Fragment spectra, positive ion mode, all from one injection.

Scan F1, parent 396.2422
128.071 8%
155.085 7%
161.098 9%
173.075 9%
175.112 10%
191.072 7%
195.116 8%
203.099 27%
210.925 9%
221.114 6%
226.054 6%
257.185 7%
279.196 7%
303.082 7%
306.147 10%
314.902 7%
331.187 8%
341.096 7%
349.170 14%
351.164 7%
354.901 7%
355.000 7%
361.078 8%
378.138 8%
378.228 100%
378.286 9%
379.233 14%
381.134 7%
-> By mass alone: 155.085 C12H11+, 128.071 C6H10NO2+. Eluted at 144 s.

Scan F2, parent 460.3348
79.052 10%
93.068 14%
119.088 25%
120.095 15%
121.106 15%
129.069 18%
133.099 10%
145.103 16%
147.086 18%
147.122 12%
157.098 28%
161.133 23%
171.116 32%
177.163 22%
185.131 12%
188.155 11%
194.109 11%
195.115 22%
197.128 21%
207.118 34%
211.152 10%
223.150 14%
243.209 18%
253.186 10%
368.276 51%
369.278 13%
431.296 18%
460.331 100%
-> By mass alone: 171.116 C13H15+, 161.133 C12H17+, 129.069 C10H9+. Eluted at 562 s.

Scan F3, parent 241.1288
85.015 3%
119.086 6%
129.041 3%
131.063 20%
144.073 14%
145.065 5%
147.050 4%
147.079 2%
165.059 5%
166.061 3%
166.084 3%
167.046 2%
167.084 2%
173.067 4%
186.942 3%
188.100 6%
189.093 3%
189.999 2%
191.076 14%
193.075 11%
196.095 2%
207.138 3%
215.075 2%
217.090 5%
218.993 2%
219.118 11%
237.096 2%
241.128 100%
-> Mass differences fit C5H8 to 173.067. Eluted at 165 s.

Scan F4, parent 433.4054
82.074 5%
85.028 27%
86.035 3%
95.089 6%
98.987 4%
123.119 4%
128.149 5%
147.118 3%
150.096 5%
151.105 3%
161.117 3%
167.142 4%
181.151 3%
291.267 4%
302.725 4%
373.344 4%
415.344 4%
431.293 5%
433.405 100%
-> Tentative formulas, best first: C29H53O2+ (29% of fragment height). By mass alone: 85.028 C4H5O2+. Eluted at 613 s.

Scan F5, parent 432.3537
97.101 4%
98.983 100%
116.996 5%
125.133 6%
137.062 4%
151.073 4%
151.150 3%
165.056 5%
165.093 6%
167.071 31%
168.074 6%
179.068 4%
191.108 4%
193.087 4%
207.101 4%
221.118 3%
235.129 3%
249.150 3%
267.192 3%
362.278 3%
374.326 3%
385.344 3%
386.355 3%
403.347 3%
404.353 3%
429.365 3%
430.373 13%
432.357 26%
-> Ion formula probably C28H47O3+. What was isolated is the M+1 isotope of that ion. Eluted at 554 s.

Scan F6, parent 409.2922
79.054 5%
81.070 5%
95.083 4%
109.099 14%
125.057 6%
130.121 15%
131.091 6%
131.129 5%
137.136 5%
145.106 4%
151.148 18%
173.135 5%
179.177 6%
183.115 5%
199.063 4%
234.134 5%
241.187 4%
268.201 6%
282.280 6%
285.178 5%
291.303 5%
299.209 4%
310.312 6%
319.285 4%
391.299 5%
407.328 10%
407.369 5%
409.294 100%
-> By mass alone: 151.148 C11H19+, 131.129 C5H15N4+, 81.070 C6H9+, 79.054 C6H7+. Eluted at 498 s.

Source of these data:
Organism: Homo sapiens
Instrument: maXis impact HD
Study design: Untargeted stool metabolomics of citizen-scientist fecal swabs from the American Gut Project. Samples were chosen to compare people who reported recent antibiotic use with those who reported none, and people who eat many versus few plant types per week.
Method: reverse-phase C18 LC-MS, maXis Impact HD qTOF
Material: stool (fecal swab)
Extract: 90% ethanol-water
Data set: American Gut Phase 1 - Metabolomics
Accession: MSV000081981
